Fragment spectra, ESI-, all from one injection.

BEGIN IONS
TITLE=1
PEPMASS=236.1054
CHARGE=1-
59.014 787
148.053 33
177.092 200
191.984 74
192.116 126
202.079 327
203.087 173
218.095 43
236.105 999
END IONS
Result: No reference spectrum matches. No confident formula. Neutral losses: CO2 to 192.116. By mass alone: 59.014 C2H3O2-. It comes off at 84 s. CE 33.

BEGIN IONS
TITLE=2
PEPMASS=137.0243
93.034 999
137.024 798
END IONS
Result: Ion C7H5O3-, likely [M-H]- of C7H6O3; structure open. This scan alone may not settle the call. Confidence 0.89. It comes off at 82 s. CE 33.
Ranked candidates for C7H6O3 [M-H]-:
- 0.14 Salicylic acid, O=C(O)c1ccccc1O
- 0.86 none of these
Peaks:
- 93.034 C6H5O- loss of CO2
- 137.024 precursor

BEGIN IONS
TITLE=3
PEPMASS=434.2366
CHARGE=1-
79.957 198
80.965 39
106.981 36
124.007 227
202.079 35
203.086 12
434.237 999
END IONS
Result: A weak lead: FA 22:6 amide of taurine, C24H37NO4S, [M-H]-. Confidence 0.77. It comes off at 80 s. CE 33.
Peaks:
- 80.965 HO3S-
- 106.981 C2H3O3S-
- 124.007 C2H6NO3S-
- 434.237 precursor

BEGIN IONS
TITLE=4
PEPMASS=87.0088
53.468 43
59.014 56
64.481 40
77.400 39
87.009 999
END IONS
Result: The ion is C3H3O3-. May be an in-source fragment. It comes off at 81 s. CE 33.

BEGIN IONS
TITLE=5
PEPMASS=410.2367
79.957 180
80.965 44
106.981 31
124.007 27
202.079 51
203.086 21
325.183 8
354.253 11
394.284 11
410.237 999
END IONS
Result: A weak lead: FA 20:4 amide of taurine, C22H37NO4S, [M-H]-. Confidence 0.63. It comes off at 81 s. CE 33.
Peaks:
- 80.965 HO3S-
- 106.981 C2H3O3S-
- 124.007 C2H6NO3S-
- 410.237 precursor

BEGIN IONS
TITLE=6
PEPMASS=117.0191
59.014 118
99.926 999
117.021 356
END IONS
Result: The ion is C4H5O4-. The spectrum may be mixed. It comes off at 85 s. CE 33.

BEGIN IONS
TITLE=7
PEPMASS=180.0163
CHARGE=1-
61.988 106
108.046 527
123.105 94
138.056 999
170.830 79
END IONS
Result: Best ion formula, uncertain: C5H2N5O3-. This scan alone may not settle the call. Some main peaks are unassigned, so the spectrum may be mixed. It comes off at 85 s. CE 33.

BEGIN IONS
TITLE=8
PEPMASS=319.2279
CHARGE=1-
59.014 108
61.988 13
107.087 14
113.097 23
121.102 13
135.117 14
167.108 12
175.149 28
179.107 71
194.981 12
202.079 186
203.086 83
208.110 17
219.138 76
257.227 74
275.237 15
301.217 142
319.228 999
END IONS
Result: The ion is C20H31O3-. Likely class: Fatty Acyls. Confidence 1.00. It comes off at 78 s. CE 33.
Peaks:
- 59.014 C2H3O2-
- 107.087 C8H11-
- 113.097 C7H13O-
- 121.102 C9H13-
- 135.117 C10H15-
- 167.108 C10H15O2-
- 175.149 C13H19-
- 179.107 C11H15O2-
- 219.138 C14H19O2-
- 257.227 C19H29- loss of CH2O3
- 301.217 C20H29O2- loss of H2O
- 319.228 precursor

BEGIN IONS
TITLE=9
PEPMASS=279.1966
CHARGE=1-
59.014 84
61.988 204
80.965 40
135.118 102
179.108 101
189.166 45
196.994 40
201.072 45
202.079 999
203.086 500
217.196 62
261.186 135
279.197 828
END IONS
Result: The ion is C17H27O3-. This scan alone may not settle the call. It comes off at 83 s. CE 33.

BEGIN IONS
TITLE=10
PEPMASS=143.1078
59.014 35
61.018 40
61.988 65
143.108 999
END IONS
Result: The ion is C8H15O2-. It comes off at 77 s. CE 33.

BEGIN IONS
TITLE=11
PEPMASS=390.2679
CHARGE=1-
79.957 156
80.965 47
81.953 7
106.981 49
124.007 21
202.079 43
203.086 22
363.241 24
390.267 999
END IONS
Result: Tentatively Tau-C18:0, CCCCCCCCCCCCCCCCCC(=O)NCCS(=O)(=O)O or a related isomer (C20H41NO4S, [M-H]-). Likely class: Fatty Acyls. Confidence 0.58. It comes off at 82 s. CE 33.
Ranked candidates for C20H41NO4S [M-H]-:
- 0.58 Tau-C18:0, CCCCCCCCCCCCCCCCCC(=O)NCCS(=O)(=O)O
- 0.42 none of these
Peaks:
- 80.965 HO3S-
- 106.981 C2H3O3S-
- 124.007 C2H6NO3S-
- 390.267 precursor

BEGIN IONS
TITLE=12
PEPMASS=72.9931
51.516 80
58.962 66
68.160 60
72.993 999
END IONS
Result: The ion is C2HO3-. May be an in-source fragment. The spectrum may be mixed. It comes off at 84 s. CE 33.

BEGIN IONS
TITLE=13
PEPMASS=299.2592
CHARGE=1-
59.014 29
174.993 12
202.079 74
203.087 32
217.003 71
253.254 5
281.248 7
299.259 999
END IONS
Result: Best ion formula, uncertain: C18H35O3-. It comes off at 79 s. CE 33.

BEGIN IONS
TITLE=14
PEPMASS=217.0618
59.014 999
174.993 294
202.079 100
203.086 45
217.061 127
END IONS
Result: Best ion formula, uncertain: C11H9N2O3-. Confidence 0.71. The spectrum may be mixed. It comes off at 86 s. CE 33.
Peaks:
- 59.014 C2H3O2-
- 217.061 precursor

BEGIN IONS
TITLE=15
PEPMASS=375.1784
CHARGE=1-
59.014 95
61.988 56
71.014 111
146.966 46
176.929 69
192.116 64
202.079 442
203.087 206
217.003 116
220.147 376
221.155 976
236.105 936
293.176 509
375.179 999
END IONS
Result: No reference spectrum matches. No confident formula. By mass alone: 71.014 C3H3O2-, 59.014 C2H3O2-. It comes off at 85 s. CE 33.

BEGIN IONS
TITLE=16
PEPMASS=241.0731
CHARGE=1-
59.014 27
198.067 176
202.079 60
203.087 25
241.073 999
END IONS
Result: Likely lumichrome, Cc1cc2nc3[nH]c(=O)[nH]c(=O)c3nc2cc1C (C12H10N4O2, [M-H]-). Likely class: Pteridines and derivatives. Confidence 0.87. It comes off at 86 s. CE 33.
Ranked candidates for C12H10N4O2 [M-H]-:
- 0.87 lumichrome, Cc1cc2nc3[nH]c(=O)[nH]c(=O)c3nc2cc1C
- 0.03 8-benzyl-3,7-dihydropurine-2,6-dione, O=c1[nH]c(=O)c2[nH]c(Cc3ccccc3)nc2[nH]1
- 0.10 none of these
Peaks:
- 59.014 C2H3O2-
- 198.067 C11H8N3O- loss of HNCO
- 241.073 precursor

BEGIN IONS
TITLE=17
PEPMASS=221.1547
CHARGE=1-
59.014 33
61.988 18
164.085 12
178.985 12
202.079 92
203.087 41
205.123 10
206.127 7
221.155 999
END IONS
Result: The ion is C14H21O2-. May be an in-source fragment. It comes off at 84 s. CE 33.

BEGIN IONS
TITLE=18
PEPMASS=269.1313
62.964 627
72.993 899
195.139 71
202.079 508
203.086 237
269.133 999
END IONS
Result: Best ion formula, uncertain: C14H22O3P-. It comes off at 84 s. CE 33.

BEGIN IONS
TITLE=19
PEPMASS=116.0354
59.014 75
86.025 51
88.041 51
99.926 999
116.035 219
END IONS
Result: Ion C4H6NO3-, likely [M-H]- of C4H7NO3; structure open. Some main peaks are unassigned, so the spectrum may be mixed. It comes off at 85 s. CE 33.

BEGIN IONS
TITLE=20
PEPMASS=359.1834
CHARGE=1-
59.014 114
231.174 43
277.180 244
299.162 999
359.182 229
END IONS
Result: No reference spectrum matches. No confident formula. Neutral losses: C2H4O2 to 299.162. By mass alone: 59.014 C2H3O2-. It comes off at 77 s. CE 33.

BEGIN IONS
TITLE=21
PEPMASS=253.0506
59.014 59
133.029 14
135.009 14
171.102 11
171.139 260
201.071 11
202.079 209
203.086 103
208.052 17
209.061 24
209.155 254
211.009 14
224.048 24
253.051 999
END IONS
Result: The ion is C15H9O4-. It comes off at 79 s. CE 33.

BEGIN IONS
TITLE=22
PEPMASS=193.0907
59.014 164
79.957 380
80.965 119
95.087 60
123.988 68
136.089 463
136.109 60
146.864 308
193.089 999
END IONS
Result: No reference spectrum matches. No confident formula. By mass alone: 59.014 C2H3O2-. The spectrum may be mixed. It comes off at 83 s. CE 33.

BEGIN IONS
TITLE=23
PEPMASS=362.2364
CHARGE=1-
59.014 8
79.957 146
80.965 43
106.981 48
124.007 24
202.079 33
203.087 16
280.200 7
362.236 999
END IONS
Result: Tentatively Tau-C16:0, CCCCCCCCCCCCCCCC(=O)NCCS(=O)(=O)O or a related isomer (C18H37NO4S, [M-H]-). Likely class: Fatty Acyls. Confidence 0.63. It comes off at 82 s. CE 33.
Ranked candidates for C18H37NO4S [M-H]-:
- 0.63 Tau-C16:0, CCCCCCCCCCCCCCCC(=O)NCCS(=O)(=O)O
- 0.37 none of these
Peaks:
- 59.014 C2H3O2-
- 80.965 HO3S-
- 106.981 C2H3O3S-
- 124.007 C2H6NO3S-
- 362.236 precursor

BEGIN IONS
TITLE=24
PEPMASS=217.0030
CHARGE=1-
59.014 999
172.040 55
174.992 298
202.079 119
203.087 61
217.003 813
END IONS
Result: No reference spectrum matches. Ranked ion formulas (unconfirmed): C4H11O6P2- (30% of fragment height). Neutral losses: C2H2O to 174.992. By mass alone: 59.014 C2H3O2-. It comes off at 85 s. CE 33.

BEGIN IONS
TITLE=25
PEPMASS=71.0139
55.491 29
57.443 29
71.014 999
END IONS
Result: The ion is C3H3O2-. This ion alone may not settle the call. It comes off at 82 s. CE 33.

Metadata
Instrument: Thermo Orbitrap Exploris 120
Run type: pooled QC
Sample: material: Colon; chromatography: HILIC; ACQUITY UPLC BEH Amide (150 x 2.1 mm, 1.7 μm)
Study: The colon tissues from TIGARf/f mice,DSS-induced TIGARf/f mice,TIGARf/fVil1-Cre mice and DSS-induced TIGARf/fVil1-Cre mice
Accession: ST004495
